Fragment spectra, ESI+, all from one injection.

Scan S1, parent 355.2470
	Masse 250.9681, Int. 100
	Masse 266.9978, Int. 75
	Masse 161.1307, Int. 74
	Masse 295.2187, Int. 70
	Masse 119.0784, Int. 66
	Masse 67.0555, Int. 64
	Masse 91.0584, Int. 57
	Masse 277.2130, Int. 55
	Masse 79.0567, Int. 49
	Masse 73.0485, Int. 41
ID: Tentative composition C20H35O5+. Much of the strong signal is not assigned to this ion. RT 23.7 min.

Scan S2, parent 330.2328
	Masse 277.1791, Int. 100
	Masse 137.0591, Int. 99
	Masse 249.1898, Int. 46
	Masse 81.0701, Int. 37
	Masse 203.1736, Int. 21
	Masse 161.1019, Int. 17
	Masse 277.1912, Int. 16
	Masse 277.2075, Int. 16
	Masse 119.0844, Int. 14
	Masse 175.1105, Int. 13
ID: Tentative composition C18H33O5+. The selected precursor is its M+1 isotope peak. (p = 0.70). RT 23.8 min.

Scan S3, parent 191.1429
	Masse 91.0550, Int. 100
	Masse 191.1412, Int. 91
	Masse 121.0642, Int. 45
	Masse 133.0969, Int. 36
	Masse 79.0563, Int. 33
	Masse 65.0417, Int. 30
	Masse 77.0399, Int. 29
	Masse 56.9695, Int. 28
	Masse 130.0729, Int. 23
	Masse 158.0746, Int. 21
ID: By mass alone: 91.0550 C7H7+, 77.0399 C6H5+. RT 24.0 min.

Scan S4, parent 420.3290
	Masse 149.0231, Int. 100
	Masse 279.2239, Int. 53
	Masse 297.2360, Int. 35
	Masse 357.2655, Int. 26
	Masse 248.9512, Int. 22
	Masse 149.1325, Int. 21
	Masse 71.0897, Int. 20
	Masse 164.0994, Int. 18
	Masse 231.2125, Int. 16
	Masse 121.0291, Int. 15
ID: By mass alone: 149.1325 C11H17+. RT 24.3 min.

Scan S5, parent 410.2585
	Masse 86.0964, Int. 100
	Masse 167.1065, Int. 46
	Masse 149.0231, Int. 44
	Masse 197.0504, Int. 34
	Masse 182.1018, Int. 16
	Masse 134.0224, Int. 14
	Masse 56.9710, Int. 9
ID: By mass alone: 86.0964 C5H12N+. Candidate ion formulas, none certain: C19H40NO6S+ 0.14. RT 23.7 min.

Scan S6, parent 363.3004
	Masse 346.2756, Int. 100 C22H36NO2+ (loss of NH3)
	Masse 363.3017, Int. 45 C22H39N2O2+ (precursor)
	Masse 292.2274, Int. 32 C18H30NO2+ (loss of C4H9N)
	Masse 72.0850, Int. 19
	Masse 257.1894, Int. 16
	Masse 151.0743, Int. 14
	Masse 346.2489, Int. 14
	Masse 163.0746, Int. 14 C10H11O2+
	Masse 217.0511, Int. 12
	Masse 69.0747, Int. 12
ID: Tentative composition C22H39N2O2+. Another ion of the same compound would help confirm this. (p = 0.81). RT 24.3 min.

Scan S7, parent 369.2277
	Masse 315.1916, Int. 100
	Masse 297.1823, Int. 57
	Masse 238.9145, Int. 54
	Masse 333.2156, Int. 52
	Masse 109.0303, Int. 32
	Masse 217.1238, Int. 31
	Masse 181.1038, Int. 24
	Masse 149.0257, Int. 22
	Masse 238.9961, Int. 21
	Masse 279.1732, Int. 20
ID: Unassigned. RT 24.0 min.

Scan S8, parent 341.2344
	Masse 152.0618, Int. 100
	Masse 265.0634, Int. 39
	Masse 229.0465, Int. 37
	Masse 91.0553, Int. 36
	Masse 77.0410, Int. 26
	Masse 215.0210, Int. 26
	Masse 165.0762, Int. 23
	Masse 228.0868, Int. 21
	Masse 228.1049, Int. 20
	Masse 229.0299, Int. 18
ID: By mass alone: 91.0553 C7H7+. RT 24.0 min.

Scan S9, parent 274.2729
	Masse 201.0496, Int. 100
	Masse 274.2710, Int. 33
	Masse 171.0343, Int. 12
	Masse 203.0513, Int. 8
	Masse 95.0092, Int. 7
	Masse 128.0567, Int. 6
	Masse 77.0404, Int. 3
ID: Tentative composition C16H36NO2+. Much of the strong signal is not assigned to this ion. RT 24.4 min.

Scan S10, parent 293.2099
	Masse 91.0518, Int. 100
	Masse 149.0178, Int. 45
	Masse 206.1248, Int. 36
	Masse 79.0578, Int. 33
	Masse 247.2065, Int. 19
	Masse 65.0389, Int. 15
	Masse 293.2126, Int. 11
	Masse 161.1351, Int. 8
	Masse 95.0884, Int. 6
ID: Neutral losses: CH2O2 to 247.2065. By mass alone: 65.0389 C5H5+. RT 24.1 min.

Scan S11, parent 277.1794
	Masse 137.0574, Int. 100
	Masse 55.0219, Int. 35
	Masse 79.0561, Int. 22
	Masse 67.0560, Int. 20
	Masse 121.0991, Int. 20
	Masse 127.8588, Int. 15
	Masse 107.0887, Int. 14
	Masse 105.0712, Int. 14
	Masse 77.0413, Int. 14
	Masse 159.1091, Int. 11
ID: Tentative composition C17H25O3+. Much of the strong signal is not assigned to this ion. RT 23.8 min.

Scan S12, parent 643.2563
	Masse 643.2604, Int. 100 C28H44NaO15+ (precursor)
	Masse 385.1463, Int. 16 C16H26NaO9+
	Masse 539.1999, Int. 16
	Masse 281.0990, Int. 14 C12H18NaO6+
	Masse 299.1057, Int. 13
	Masse 453.1723, Int. 10 C20H30NaO10+ (loss of C8H14O5)
	Masse 367.1329, Int. 9
	Masse 641.1880, Int. 3
	Masse 551.0545, Int. 2
	Masse 471.1880, Int. 2
ID: Likely CC(O)CC(=O)OC(C)CC(=O)OC(C)CC(=O)OC(C)CC(=O)OC(C)CC(=O)OC(C)CC(=O)OC(C)CC(=O)O (C28H44O15, [M+Na]+). Class: Carboxylic acids and derivatives. (p = 0.73). RT 23.9 min.
Candidates for C28H44O15 [M+Na]+, with the chance of each: CC(O)CC(=O)OC(C)CC(=O)OC(C)CC(=O)OC(C)CC(=O)OC(C)CC(=O)OC(C)CC(=O)OC(C)CC(=O)O (0.73) | something else (0.27)

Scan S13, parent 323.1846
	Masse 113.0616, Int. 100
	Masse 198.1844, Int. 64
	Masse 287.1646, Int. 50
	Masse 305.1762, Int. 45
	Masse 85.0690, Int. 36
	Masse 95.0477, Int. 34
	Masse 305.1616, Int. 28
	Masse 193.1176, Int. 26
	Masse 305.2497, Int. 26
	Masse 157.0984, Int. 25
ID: Tentative composition C18H27O5+. Much of the strong signal is not assigned to this ion. RT 24.0 min.

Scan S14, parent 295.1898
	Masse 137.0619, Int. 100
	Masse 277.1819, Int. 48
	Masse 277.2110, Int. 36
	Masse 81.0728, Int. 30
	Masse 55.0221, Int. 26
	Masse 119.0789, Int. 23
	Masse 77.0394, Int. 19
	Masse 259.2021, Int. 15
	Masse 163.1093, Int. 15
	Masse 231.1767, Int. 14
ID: Ion C17H27O4+, likely [M+H]+ of C17H26O4; structure open. Much of the strong signal is not assigned to this ion. RT 23.8 min.

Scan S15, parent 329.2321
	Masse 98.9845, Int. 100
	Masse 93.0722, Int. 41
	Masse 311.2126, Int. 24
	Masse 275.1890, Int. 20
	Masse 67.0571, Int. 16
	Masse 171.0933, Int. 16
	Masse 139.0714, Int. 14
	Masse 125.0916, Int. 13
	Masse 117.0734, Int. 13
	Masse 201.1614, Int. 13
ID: Tentative composition C18H33O5+. Much of the strong signal is not assigned to this ion. RT 23.9 min.

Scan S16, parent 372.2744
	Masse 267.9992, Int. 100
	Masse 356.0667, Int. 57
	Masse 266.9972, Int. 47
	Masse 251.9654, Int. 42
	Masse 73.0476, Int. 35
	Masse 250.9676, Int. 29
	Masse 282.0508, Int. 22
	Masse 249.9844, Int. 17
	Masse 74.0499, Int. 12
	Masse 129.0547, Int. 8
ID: Tentative composition C20H38NO5+. Another ion of the same compound would help confirm this. Much of the strong signal is not assigned to this ion. RT 23.8 min.

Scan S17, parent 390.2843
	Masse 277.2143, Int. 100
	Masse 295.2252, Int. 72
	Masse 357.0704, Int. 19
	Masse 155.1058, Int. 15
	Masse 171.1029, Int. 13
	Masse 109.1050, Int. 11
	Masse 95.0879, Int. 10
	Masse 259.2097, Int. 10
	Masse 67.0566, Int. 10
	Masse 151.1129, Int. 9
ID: Tentative composition C20H40NO6+. Another ion of the same compound would help confirm this. RT 23.6 min.

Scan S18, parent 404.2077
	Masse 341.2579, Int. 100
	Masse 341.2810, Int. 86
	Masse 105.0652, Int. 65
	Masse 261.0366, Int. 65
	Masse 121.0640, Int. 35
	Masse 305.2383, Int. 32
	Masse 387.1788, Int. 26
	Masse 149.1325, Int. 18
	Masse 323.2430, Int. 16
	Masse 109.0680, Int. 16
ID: By mass alone: 149.1325 C11H17+, 105.0652 C3H9N2O2+. RT 24.3 min.

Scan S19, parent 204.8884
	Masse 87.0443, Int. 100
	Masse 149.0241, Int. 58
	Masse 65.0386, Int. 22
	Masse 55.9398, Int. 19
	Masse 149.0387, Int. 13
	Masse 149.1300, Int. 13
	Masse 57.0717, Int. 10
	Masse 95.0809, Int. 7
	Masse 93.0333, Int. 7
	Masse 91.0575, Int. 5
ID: Unassigned. RT 23.9 min.

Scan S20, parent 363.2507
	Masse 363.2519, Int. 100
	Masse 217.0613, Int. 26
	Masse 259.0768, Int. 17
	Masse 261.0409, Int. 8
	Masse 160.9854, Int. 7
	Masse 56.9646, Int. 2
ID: Tentative composition C20H36NaO4+. Another ion of the same compound would help confirm this. RT 23.6 min.

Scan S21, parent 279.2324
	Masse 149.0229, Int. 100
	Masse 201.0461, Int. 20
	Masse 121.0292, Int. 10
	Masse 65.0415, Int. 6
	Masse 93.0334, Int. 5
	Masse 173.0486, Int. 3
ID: Tentative composition C18H31O2+. May be an in-source fragment. Much of the strong signal is not assigned to this ion. RT 23.9 min.

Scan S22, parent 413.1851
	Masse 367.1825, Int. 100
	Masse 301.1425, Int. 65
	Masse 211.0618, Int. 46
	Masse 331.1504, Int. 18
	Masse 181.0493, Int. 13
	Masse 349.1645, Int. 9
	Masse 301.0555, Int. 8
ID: Neutral losses: CH2O2 to 367.1825. Candidate ion formulas, none certain: C18H29N4O5S+ 0.09. RT 23.8 min.

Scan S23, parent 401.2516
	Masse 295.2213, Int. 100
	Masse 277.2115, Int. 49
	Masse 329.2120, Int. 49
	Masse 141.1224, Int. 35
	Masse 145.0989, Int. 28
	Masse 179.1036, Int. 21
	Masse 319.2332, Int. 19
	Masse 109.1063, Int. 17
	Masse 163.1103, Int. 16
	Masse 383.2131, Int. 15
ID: Not annotated. RT 23.9 min.

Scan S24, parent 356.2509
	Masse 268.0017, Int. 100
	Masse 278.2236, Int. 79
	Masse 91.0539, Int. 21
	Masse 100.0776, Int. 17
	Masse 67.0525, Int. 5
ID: Tentative composition C20H35O5+. The selected precursor is its M+1 isotope peak. RT 23.6 min.

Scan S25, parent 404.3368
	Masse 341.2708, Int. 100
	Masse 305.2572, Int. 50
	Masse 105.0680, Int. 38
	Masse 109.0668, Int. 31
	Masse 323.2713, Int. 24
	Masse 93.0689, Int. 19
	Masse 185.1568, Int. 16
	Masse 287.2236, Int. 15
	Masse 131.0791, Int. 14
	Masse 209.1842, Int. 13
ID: No confident match or formula. RT 24.3 min.

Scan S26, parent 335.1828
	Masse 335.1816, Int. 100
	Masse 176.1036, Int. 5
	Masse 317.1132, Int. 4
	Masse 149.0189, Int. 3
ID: Tentative composition C17H28NaO5+. Another ion of the same compound would help confirm this. RT 23.8 min.

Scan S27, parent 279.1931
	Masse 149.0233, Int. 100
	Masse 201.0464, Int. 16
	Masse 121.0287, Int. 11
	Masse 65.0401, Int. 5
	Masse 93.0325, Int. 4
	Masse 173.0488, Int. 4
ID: Candidate ion formulas, none certain: C17H27O3+ 0.15. RT 23.6 min.

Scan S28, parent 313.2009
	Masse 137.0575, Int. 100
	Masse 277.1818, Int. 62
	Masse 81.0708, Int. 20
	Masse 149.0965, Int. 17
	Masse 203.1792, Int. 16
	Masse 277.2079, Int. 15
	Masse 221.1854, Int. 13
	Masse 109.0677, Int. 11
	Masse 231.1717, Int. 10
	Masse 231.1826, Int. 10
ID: Ion C17H29O5+, likely [M+H]+ of C17H28O5; structure open. Much of the strong signal is not assigned to this ion. RT 23.8 min.

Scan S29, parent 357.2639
	Masse 279.2320, Int. 100 C18H31O2+ (loss of C2H6O3)
	Masse 115.0388, Int. 30 C5H7O3+
	Masse 261.2192, Int. 19
	Masse 67.0562, Int. 19
	Masse 149.1295, Int. 19
	Masse 87.0473, Int. 17
	Masse 95.0859, Int. 16 C7H11+
	Masse 135.1199, Int. 16
	Masse 109.1070, Int. 15
	Masse 81.0692, Int. 14 C6H9+
ID: Tentative composition C20H37O5+. (p = 0.80). RT 24.3 min.

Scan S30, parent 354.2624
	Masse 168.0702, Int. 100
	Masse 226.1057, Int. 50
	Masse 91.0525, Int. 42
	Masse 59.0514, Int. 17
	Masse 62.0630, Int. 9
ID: Tentative composition C20H36NO4+. RT 24.1 min.

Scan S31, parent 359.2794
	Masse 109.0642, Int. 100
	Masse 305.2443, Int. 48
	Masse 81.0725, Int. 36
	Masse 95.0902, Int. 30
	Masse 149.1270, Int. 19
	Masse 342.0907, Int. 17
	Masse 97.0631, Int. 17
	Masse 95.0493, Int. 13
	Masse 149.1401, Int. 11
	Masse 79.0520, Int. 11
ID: Tentative composition C20H39O5+. Another ion of the same compound would help confirm this. RT 24.3 min.

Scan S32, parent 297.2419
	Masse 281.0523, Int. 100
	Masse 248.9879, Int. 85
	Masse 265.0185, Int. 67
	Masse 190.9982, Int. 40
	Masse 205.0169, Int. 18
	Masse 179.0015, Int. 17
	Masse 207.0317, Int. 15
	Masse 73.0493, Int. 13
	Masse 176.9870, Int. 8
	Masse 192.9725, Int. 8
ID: Likely siloxane background ion. (p = 0.95). RT 23.9 min.

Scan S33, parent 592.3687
	Masse 592.3760, Int. 100 C30H50N5O7+ (precursor)
	Masse 479.2764, Int. 81 C25H39N2O7+ (loss of C5H11N3)
	Masse 192.1037, Int. 70 C11H14NO2+
	Masse 338.2039, Int. 62 C12H28N5O6+
	Masse 479.2975, Int. 59 C25H41N3O6+•
	Masse 451.3192, Int. 59 C25H43N2O5+ (loss of C5H7N3O2)
	Masse 451.2648, Int. 24
	Masse 253.1569, Int. 22 C13H21N2O3+
	Masse 182.1208, Int. 20
	Masse 366.2437, Int. 18 C24H32NO2+
ID: [M+H]+ of C30H49N5O7; probably Roseotoxin B, C=CCC1OC(=O)CCN=C(O)C(C)N(C)C(=O)C(C(C)C)N(C)C(=O)C(C(C)CC)N=C(O)C2C(C)CCN2C1=O or a near isomer. Class: Peptidomimetics. A better scan would help confirm this. (p = 0.70). RT 23.6 min.
Candidates for C30H49N5O7 [M+H]+, with the chance of each: Roseotoxin B, C=CCC1OC(=O)CCN=C(O)C(C)N(C)C(=O)C(C(C)C)N(C)C(=O)C(C(C)CC)N=C(O)C2C(C)CCN2C1=O (0.70) | something else (0.30)

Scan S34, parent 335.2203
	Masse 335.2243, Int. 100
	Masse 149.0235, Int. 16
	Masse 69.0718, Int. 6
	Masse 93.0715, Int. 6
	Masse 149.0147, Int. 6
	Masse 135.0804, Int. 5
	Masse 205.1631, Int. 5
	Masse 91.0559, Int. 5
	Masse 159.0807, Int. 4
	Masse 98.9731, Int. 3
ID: Ion C20H31O4+, likely [M+H]+ of C20H30O4; structure open. RT 23.7 min.

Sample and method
Source given for the study: vinegar
Instrument: Agilent 5977B,  TripleTOF5600
Sample metadata: material: commercial vinegar
Title: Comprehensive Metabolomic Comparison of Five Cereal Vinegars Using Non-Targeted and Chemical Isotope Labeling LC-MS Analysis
